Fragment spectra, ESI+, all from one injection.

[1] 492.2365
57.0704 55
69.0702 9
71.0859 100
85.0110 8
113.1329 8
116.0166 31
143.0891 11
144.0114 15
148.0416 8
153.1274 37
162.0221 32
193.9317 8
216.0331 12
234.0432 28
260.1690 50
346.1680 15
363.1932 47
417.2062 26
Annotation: Likely formula C21H37N3O8S ([M+H]+, ion C21H38N3O8S+). This scan alone may not settle the call. Confidence 0.82. Retention 4.3 min.
Annotated peaks: 417.2062 = C19H33N2O6S+ | 346.1680 = C16H28NO5S+ | 260.1690 = C13H26NO2S+ | 234.0432 = C8H12NO5S+ | 216.0331 = C8H10NO4S+ | 162.0221 = C5H8NO3S+ | 153.1274 = C10H17O+ | 144.0114 = C5H6NO2S+ | 143.0891 = C8H15S+ | 116.0166 = C4H6NOS+ | 113.1329 = C8H17+ | 85.0110 = C4H5S+ | 71.0859 = C5H11+ | 69.0702 = C5H9+ | 57.0704 = C4H9+
Chance of each structure for C21H37N3O8S [M+H]+: CCCCC(CC)COC(=O)CCSCC(NC(=O)CCC(N)C(=O)O)C(=O)NCC(=O)O (in silico) (0.11) | CCCCCCCCOC(=O)CCSCC(NC(=O)CCC(N)C(=O)O)C(=O)NCC(=O)O (in silico) (0.03) | other (0.86)

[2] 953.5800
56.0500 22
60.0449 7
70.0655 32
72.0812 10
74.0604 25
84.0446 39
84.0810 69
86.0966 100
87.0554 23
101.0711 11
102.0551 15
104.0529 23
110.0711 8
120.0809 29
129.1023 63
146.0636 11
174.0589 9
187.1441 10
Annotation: Low-mass fragments fit 129.1023 C6H13N2O+, 120.0809 C8H10N+, 110.0711 C5H8N3+, 102.0551 C4H8NO2+, 101.0711 C4H9N2O+, 87.0554 C3H7N2O+, 86.0966 C5H12N+, 84.0810 C5H10N+, 84.0446 C4H6NO+, 74.0604 C3H8NO+, 72.0812 C4H10N+, 70.0655 C4H8N+, 60.0449 C2H6NO+, 56.0500 C3H6N+. Formula: undetermined. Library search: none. Retention 4.3 min.

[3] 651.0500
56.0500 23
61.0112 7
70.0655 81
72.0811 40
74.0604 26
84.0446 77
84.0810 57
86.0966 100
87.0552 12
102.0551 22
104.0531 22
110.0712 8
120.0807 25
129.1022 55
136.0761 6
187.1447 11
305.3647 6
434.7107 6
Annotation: Low-mass fragments fit 136.0761 C8H10NO+, 129.1022 C6H13N2O+, 120.0807 C8H10N+, 110.0712 C5H8N3+, 102.0551 C4H8NO2+, 87.0552 C3H7N2O+, 86.0966 C5H12N+, 84.0810 C5H10N+, 84.0446 C4H6NO+, 74.0604 C3H8NO+, 72.0811 C4H10N+, 70.0655 C4H8N+, 56.0500 C3H6N+. Formula: undetermined. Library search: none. Retention 4.4 min.

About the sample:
Organism or sample type: Mus musculus
Mass spectrometer: Q Exactive
Preparation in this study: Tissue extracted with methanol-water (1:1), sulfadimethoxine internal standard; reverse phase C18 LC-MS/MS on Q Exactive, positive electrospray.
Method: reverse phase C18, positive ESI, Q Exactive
Material: liver
Extract: methanol-water (1:1)
Project: ABX 3D Mouse Plates 1-16
